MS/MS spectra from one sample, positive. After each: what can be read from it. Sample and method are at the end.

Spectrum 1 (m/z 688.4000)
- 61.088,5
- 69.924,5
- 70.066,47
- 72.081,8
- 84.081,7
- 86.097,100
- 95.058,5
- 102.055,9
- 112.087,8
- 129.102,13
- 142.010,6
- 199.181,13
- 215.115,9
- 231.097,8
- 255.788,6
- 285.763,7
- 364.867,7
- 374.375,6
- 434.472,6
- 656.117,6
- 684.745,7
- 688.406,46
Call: Ion C29H54N9O10+, likely [M+H]+ of C29H53N9O10; structure open. Estimated probability 0.77. Retention 0.7 min.
Assigned peaks: 70.066 C4H8N+; 72.081 C4H10N+; 84.081 C5H10N+; 86.097 C5H12N+; 102.055 C4H8NO2+; 112.087 C5H10N3+; 199.181 C11H23N2O+; 215.115 C8H15N4O3+; 231.097 C9H15N2O5+; 374.375 C21H48N3O2+; 688.406 C29H54N9O10+ (precursor)

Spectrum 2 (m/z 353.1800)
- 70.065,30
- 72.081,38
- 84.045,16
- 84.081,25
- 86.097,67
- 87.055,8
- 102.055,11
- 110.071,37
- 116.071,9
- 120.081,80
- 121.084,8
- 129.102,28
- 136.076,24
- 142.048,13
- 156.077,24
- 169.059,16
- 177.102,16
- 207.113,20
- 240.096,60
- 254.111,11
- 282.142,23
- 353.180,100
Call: Small ions: 156.077 C6H10N3O2+, 136.076 C8H10NO+, 120.081 C8H10N+, 116.071 C5H10NO2+, 110.071 C5H8N3+, 102.055 C4H8NO2+, 87.055 C3H7N2O+, 86.097 C5H12N+, 84.081 C5H10N+, 84.045 C4H6NO+, 72.081 C4H10N+, 70.065 C4H8N+. Often a marker: 136.076 (tyrosine immonium), 120.081 (phenylalanine immonium), 110.071 (histidine immonium); isomers are possible. Retention 0.7 min.

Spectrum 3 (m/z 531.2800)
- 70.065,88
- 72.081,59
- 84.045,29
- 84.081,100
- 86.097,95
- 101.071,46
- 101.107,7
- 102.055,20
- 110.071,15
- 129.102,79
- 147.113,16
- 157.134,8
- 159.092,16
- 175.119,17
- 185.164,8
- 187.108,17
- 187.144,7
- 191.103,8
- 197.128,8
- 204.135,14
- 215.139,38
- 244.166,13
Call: Small ions: 159.092 C10H11N2+, 157.134 C8H17N2O+, 147.113 C6H15N2O2+, 110.071 C5H8N3+, 102.055 C4H8NO2+, 101.107 C5H13N2+, 101.071 C4H9N2O+, 86.097 C5H12N+, 84.081 C5H10N+, 84.045 C4H6NO+, 72.081 C4H10N+, 70.065 C4H8N+. Often a marker: 159.092 (tryptophan immonium), 86.097 (leucine or isoleucine immonium), 84.081 (lysine or pipecolate immonium); isomers are possible. Retention 0.7 min.

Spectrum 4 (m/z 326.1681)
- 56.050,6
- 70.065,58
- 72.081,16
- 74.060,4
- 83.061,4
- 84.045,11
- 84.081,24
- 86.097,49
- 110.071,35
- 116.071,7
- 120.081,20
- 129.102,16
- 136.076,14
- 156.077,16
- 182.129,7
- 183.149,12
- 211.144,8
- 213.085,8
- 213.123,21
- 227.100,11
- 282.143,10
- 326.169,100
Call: Ion C13H25N3NaO5+, likely [M+Na]+ of C13H25N3O5; structure open. Estimated probability 0.72. Retention 0.7 min.
Assigned peaks: 56.050 C3H6N+; 70.065 C4H8N+; 72.081 C4H10N+; 74.060 C3H8NO+; 83.061 C4H7N2+; 84.045 C4H6NO+; 84.081 C5H10N+; 86.097 C5H12N+; 110.071 C5H8N3+; 116.071 C5H10NO2+; 120.081 C8H10N+; 136.076 C8H10NO+; 156.077 C6H10N3O2+; 182.129 C9H16N3O+; 183.149 C10H19N2O+; 211.144 C11H19N2O2+; 213.085 C7H14N2NaO4+; 213.123 C10H17N2O3+; 227.100 C8H16N2NaO4+ (C5H9NO lost); 282.143 C11H21N3NaO4+ (C2H4O lost); 326.169 C13H25N3NaO5+ (precursor)

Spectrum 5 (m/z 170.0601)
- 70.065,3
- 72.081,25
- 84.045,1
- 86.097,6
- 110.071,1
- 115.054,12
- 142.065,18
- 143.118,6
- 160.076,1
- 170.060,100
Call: Ion formula C11H8NO+; adduct and structure open. Retention 0.7 min.

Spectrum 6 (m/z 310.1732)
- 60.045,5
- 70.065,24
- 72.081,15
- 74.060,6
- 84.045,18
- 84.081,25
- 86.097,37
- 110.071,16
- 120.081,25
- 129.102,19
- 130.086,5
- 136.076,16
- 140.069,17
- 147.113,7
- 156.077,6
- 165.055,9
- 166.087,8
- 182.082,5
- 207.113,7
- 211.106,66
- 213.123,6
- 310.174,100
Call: Ion C13H25N3NaO4+, likely [M+Na]+ of C13H25N3O4; structure open. Estimated probability 0.74. Retention 0.7 min.
Assigned peaks: 60.045 C2H6NO+; 70.065 C4H8N+; 72.081 C4H10N+; 74.060 C3H8NO+; 84.045 C4H6NO+; 84.081 C5H10N+; 86.097 C5H12N+; 110.071 C5H8N3+; 120.081 C8H10N+; 130.086 C6H12NO2+; 136.076 C8H10NO+; 140.069 C5H11NNaO2+; 147.113 C6H15N2O2+; 156.077 C6H10N3O2+; 165.055 C9H9O3+; 166.087 C9H12NO2+; 182.082 C9H12NO3+; 207.113 C11H15N2O2+; 211.106 C8H16N2NaO3+ (C5H9NO lost); 213.123 C10H17N2O3+ (C3H8NNaO lost); 310.174 C13H25N3NaO4+ (precursor)

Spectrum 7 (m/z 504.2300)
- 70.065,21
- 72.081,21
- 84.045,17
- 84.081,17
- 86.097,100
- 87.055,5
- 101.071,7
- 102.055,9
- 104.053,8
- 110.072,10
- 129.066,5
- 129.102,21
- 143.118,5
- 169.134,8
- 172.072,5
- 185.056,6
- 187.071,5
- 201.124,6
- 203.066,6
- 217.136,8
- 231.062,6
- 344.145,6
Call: Ion C20H34N5O10+, likely [M+H]+ of C20H33N5O10; structure open. A better scan would help confirm this. Estimated probability 0.88. Retention 0.7 min.
Assigned peaks: 70.065 C4H8N+; 72.081 C4H10N+; 84.045 C4H6NO+; 84.081 C5H10N+; 86.097 C5H12N+; 87.055 C3H7N2O+; 101.071 C4H9N2O+; 102.055 C4H8NO2+; 110.072 C5H8N3+; 129.066 C5H9N2O2+; 143.118 C7H15N2O+; 169.134 C9H17N2O+; 172.072 C6H10N3O3+; 185.056 C7H9N2O4+; 187.071 C7H11N2O4+; 201.124 C9H17N2O3+; 203.066 C7H11N2O5+; 231.062 C8H11N2O6+; 344.145 C14H22N3O7+

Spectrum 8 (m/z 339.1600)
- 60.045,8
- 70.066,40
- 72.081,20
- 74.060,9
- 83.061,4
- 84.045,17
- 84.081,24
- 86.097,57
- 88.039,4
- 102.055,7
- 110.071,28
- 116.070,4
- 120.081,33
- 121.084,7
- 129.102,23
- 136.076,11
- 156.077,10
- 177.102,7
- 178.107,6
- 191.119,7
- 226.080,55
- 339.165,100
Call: Small ions: 156.077 C6H10N3O2+, 136.076 C8H10NO+, 120.081 C8H10N+, 116.070 C5H10NO2+, 110.071 C5H8N3+, 102.055 C4H8NO2+, 88.039 C3H6NO2+, 86.097 C5H12N+, 84.081 C5H10N+, 84.045 C4H6NO+, 83.061 C4H7N2+, 74.060 C3H8NO+, 72.081 C4H10N+, 70.066 C4H8N+, 60.045 C2H6NO+. Often a marker: 136.076 (tyrosine immonium), 120.081 (phenylalanine immonium), 110.071 (histidine immonium); isomers are possible. Retention 0.7 min.

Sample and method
Species: Mus musculus
Instrument: Q Exactive
Preparation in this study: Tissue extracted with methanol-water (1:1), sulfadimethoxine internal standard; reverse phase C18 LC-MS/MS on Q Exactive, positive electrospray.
Material: duodenum
Extract: methanol-water (1:1)
Method: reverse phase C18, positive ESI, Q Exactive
Project: ABX 3D Mouse Plates 1-16
